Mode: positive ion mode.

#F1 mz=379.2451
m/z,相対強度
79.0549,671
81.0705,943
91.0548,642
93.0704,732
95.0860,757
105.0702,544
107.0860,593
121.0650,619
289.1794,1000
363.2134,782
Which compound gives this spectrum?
Fragments with one fitting formula: 121.0650 C8H9O+, 107.0860 C8H11+, 105.0702 C8H9+, 95.0860 C7H11+, 93.0704 C7H9+, 91.0548 C7H7+. Formula: undetermined. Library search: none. Elutes at 9.9 min.

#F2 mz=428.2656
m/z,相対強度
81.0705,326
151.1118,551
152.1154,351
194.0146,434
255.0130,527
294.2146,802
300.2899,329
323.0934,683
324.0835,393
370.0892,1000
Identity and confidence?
Fragments with one fitting formula: 151.1118 C10H15O+. Formula: undetermined. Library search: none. Elutes at 9.9 min.

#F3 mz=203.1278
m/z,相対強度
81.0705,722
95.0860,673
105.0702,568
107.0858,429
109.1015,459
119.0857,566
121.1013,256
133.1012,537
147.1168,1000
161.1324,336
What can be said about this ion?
Ion C10H19O4+, likely [M+H]+ of C10H18O4; structure open. (p = 0.82). Elutes at 9.9 min.
Assigned peaks: 121.1013: C9H13+ (loss of CH6O4); 119.0857: C9H11+ (loss of CH8O4); 109.1015: C8H13+ (loss of C2H6O4); 107.0858: C8H11+ (loss of C2H8O4); 105.0702: C8H9+ (loss of C2H10O4); 95.0860: C7H11+; 81.0705: C6H9+
Structure candidates for C10H18O4 [M+H]+, most likely first: Sebacic acid, O=C(O)CCCCCCCCC(=O)O: 7%; Dibutyl oxalate, CCCCOC(=O)C(=O)OCCCC: 3%; not listed: 90%

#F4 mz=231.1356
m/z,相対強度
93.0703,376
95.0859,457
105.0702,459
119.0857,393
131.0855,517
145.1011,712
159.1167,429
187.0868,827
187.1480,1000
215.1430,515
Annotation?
Ion formula C13H20NaO2+; adduct and structure open. Another ion of the same compound would help confirm this. (p = 0.97). Elutes at 9.9 min.
Assigned peaks: 159.1167: C12H15+ (loss of CH5NaO2); 145.1011: C11H13+ (loss of C2H7NaO2); 131.0855: C10H11+; 119.0857: C9H11+; 105.0702: C8H9+; 95.0859: C7H11+; 93.0703: C7H9+

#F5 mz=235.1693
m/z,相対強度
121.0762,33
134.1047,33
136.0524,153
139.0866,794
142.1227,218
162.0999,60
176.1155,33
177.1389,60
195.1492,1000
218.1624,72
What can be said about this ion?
Ion C15H23O2+, likely [M+H]+ of C15H22O2; structure open. Some main peaks are unassigned, so the spectrum may be mixed. Elutes at 10.0 min.

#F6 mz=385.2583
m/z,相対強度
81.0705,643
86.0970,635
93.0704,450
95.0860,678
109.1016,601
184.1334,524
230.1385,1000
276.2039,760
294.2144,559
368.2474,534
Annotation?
Fragments with one fitting formula: 109.1016 C8H13+, 95.0860 C7H11+, 93.0704 C7H9+. Formula: undetermined. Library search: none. Elutes at 9.9 min.

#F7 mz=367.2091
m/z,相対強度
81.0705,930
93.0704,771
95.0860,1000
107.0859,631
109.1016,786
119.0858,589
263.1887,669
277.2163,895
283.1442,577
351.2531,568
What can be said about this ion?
Fragments with one fitting formula: 119.0858 C9H11+, 109.1016 C8H13+, 107.0859 C8H11+, 95.0860 C7H11+, 93.0704 C7H9+. Formula: undetermined. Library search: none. Elutes at 9.9 min.

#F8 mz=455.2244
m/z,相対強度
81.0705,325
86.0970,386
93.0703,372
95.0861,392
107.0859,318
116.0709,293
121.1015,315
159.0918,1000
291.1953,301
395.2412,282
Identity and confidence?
Fragments with one fitting formula: 159.0918 C10H11N2+, 121.1015 C9H13+, 116.0709 C5H10NO2+, 107.0859 C8H11+, 95.0861 C7H11+, 93.0703 C7H9+, 86.0970 C5H12N+. Candidate ion formulas, none certain: C19H31N6O7+ (85% of fragment height). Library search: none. Elutes at 9.9 min.

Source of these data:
Organism: Streptomyces clavuligerus
Genotype: wild type
Strain: ATCC 27064
Dataset: Streptomyces clavuligerus Lab
Accession: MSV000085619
